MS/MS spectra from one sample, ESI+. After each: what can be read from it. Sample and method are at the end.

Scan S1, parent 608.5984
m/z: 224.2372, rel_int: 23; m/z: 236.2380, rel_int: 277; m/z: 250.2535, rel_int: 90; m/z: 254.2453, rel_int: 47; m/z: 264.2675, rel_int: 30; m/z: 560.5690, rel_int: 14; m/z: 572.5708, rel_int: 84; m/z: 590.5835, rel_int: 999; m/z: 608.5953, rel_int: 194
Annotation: Ion formula probably C39H78NO3+. This scan alone may not settle the call. RT = 8.4 min

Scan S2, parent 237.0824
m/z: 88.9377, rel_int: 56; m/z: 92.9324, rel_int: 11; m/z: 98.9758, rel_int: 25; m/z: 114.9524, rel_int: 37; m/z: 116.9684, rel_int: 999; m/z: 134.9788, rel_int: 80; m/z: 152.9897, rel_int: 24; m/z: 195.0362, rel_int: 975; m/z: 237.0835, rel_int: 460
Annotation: Reads as calcium adduct ion (CaC8H21O3S+). Confidence 0.93. RT = 8.7 min

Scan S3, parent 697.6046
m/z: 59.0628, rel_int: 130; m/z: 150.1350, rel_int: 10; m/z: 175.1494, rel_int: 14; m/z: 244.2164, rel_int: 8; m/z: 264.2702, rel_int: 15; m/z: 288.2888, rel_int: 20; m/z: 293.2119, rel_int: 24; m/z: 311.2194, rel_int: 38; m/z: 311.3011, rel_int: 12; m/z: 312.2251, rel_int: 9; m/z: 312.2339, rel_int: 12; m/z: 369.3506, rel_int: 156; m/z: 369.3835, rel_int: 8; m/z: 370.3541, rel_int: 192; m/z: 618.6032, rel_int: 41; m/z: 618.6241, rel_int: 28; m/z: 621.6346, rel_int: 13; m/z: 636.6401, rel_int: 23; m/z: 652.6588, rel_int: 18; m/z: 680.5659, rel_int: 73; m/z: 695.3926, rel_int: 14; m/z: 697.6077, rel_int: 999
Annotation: Reads as inorganic or metal-containing ion. This scan alone may not settle the call. Confidence 0.78. RT = 8.8 min

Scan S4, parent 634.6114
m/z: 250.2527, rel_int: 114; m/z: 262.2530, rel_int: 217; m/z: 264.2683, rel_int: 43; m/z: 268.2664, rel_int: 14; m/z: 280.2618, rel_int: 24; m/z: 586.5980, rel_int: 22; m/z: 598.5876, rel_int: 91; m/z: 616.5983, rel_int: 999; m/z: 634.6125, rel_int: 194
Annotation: Ion formula C41H80NO3+; adduct and structure open. This scan alone may not settle the call. RT = 8.4 min

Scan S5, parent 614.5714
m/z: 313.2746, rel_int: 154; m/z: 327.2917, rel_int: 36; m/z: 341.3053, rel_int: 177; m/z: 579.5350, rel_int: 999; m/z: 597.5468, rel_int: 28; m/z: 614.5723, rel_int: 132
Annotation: Losses from the precursor: H2O + NH3 to 579.5350. C37H76NO5+; most likely C37H72O5 as [M+NH4]+. No structure assigned. Confidence 0.91. RT = 8.5 min

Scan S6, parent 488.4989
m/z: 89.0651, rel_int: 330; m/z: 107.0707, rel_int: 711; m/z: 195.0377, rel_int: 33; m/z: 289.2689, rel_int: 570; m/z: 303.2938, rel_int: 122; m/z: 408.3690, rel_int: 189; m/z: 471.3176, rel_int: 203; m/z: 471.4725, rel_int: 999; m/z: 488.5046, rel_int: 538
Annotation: Losses from the precursor: NH3 to 471.4725. Fragments with one fitting formula: 107.0707 C4H11O3+. RT = 8.1 min

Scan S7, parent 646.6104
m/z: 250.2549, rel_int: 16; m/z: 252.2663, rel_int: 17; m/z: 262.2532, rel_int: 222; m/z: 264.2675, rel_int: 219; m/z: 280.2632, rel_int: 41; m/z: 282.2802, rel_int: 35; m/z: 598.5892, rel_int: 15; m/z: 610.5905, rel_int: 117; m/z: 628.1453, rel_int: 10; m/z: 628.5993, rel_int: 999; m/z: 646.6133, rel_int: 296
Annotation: Losses from the precursor: 2 H2O to 610.5905. Ion formula C42H80NO3+; adduct and structure open. RT = 8.2 min

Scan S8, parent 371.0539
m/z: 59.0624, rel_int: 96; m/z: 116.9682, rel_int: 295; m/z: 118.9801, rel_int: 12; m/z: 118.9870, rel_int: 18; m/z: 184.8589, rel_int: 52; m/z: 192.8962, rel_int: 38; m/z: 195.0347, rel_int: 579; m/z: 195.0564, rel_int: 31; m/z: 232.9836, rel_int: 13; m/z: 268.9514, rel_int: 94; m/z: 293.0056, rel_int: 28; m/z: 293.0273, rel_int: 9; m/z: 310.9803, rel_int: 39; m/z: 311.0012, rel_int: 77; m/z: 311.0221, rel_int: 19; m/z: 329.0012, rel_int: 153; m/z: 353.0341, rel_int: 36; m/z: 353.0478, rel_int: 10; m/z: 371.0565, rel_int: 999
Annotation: Reads as metal adduct ion. Confidence 0.78. RT = 8.7 min

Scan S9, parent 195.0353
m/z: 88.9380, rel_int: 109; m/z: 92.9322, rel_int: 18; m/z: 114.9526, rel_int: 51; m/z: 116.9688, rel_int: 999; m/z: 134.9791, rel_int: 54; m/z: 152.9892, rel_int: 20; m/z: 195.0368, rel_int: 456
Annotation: Reads as inorganic or metal-containing ion. Confidence 0.80. RT = 8.4 min

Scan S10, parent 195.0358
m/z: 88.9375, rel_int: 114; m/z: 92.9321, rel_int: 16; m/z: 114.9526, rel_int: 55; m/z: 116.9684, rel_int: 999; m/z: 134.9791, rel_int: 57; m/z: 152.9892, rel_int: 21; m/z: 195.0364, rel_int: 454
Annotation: Reads as inorganic or metal-containing ion. Confidence 0.80. RT = 8.7 min

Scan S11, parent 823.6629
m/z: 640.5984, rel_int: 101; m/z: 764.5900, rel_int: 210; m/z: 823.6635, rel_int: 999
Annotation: Losses from the precursor: C3H9N to 764.5900. Lipid SM 41:1;O2 (C46H93N2O6P, [M+Na]+); chains and positions are not fixed. Confidence 0.95. RT = 8.2 min

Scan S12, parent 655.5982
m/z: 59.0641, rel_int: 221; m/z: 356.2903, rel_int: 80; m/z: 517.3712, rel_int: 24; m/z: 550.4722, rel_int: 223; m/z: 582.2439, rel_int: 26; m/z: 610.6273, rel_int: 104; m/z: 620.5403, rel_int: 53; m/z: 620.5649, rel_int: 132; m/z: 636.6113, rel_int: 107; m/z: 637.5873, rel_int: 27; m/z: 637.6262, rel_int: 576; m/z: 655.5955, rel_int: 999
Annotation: Losses from the precursor: H2O + NH3 to 620.5649. Ion formula C39H79N2O5+; adduct and structure open. This ion alone may not settle the call. RT = 8.5 min

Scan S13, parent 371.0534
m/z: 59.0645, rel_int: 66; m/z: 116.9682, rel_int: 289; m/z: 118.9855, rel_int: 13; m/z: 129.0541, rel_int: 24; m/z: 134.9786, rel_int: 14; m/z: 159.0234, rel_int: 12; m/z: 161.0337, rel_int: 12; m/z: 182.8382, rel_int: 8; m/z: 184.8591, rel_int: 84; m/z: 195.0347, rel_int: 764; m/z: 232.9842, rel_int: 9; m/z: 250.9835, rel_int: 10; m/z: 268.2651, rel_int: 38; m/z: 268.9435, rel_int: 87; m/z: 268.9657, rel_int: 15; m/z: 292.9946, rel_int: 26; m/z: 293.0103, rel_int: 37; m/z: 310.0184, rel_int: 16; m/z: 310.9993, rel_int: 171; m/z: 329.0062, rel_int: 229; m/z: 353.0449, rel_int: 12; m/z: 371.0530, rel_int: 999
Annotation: Reads as metal adduct ion. Confidence 0.78. RT = 8.2 min

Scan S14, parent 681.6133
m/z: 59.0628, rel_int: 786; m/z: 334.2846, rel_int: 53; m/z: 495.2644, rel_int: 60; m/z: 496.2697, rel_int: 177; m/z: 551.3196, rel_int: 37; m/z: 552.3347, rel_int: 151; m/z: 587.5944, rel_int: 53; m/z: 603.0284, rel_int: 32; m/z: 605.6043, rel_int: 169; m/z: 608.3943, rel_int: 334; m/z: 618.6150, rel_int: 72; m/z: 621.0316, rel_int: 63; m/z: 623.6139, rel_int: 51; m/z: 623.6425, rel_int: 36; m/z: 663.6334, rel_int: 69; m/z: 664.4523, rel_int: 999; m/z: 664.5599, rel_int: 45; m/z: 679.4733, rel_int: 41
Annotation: Ion formula C41H81N2O5+; adduct and structure open. This ion alone may not settle the call. RT = 8.6 min

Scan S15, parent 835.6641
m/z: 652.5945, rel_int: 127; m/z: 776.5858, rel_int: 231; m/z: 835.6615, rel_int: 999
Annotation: Ion formula C47H93N2NaO6P+; adduct and structure open. RT = 8.1 min

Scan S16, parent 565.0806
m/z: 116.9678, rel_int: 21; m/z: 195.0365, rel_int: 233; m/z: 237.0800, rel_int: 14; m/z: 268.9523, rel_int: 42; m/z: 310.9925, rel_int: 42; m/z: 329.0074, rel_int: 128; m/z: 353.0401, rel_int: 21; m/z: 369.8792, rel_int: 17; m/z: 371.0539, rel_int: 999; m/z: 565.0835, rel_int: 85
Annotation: Formula candidates: C27H22N2O8PS+, score 0.11. RT = 8.8 min

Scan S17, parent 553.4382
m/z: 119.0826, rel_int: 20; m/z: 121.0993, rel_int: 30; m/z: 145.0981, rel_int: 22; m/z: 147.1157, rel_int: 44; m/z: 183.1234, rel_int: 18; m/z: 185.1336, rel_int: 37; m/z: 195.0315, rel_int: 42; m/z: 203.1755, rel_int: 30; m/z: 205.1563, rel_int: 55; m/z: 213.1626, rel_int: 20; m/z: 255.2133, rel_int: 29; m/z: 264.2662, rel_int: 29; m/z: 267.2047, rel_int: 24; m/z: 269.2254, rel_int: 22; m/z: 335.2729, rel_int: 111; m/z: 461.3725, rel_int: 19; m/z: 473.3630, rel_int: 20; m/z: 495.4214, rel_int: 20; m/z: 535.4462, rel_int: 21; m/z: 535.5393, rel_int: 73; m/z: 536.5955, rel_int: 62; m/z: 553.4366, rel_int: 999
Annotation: Unassigned. RT = 8.9 min

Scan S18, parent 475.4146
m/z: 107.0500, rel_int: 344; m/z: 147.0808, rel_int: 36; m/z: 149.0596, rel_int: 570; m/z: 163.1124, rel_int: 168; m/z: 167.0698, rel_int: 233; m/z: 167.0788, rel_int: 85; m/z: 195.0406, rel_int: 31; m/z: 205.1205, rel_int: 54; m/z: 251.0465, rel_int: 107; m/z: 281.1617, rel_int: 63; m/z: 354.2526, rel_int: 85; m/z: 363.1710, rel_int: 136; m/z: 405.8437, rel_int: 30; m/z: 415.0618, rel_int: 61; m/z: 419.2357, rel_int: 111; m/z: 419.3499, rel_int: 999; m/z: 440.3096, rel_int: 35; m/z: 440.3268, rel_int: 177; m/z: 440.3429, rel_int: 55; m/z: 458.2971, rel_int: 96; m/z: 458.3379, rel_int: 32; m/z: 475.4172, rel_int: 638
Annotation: C31H55O3+; most likely C31H54O3 as [M+H]+. No structure assigned. Class: Fatty Acyls. This scan alone may not settle the call. Confidence 0.89. RT = 8.3 min.
Possible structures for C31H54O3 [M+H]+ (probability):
  octadecyl 3-(3-tert-butyl-4-hydroxyphenyl)propanoate, CCCCCCCCCCCCCCCCCCOC(=O)CCc1ccc(O)c(C(C)(C)C)c1 (17%)
  tetradecyl 3-(3,5-ditert-butyl-4-hydroxyphenyl)propanoate, CCCCCCCCCCCCCCOC(=O)CCc1cc(C(C)(C)C)c(O)c(C(C)(C)C)c1 (4%)
  octadecyl 3-(3-butan-2-yl-4-hydroxyphenyl)propanoate, CCCCCCCCCCCCCCCCCCOC(=O)CCc1ccc(O)c(C(C)CC)c1 (3%)
  not listed (76%)

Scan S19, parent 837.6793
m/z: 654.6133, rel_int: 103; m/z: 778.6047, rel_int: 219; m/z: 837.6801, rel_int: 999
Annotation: Probably SM 42:1;O2, C47H95N2O6P, as [M+Na]+. Confidence 0.86. RT = 8.5 min

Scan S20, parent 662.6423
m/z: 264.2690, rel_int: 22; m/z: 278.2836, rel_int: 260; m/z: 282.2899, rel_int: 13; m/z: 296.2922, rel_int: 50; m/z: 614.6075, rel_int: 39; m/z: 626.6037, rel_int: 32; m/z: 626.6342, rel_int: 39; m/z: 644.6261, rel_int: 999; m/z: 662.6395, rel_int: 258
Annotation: Ion formula probably C43H84NO3+. This scan alone may not settle the call. RT = 8.7 min

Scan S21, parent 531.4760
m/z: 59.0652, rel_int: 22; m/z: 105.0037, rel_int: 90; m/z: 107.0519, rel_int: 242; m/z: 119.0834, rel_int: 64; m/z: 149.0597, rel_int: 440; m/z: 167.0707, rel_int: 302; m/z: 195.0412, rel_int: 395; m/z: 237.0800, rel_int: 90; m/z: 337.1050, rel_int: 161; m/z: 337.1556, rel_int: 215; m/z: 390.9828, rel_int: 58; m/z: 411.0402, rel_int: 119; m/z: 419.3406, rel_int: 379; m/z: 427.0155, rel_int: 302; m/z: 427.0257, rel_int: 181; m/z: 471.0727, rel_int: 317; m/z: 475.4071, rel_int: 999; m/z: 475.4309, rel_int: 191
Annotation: Ion formula probably C35H63O3+. This scan alone may not settle the call. RT = 8.3 min

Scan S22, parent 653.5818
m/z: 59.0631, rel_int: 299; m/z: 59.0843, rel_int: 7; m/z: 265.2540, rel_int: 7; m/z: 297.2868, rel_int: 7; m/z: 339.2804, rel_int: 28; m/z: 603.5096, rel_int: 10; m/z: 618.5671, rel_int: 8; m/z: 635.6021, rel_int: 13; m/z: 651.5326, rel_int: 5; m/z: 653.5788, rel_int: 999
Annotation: Ion formula probably C39H77N2O5+. This ion alone may not settle the call. RT = 8.1 min

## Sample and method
Species: Homo sapiens
Study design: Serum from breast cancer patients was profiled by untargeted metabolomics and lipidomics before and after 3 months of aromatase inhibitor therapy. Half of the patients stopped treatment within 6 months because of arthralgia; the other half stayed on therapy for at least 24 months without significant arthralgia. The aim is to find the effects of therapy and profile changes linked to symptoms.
This injection: material: serum; time: 3 months; method: positive mode; treatment: aromatase inhibitor therapy; clinical group: stopped therapy within 6 months due to arthralgia
Title: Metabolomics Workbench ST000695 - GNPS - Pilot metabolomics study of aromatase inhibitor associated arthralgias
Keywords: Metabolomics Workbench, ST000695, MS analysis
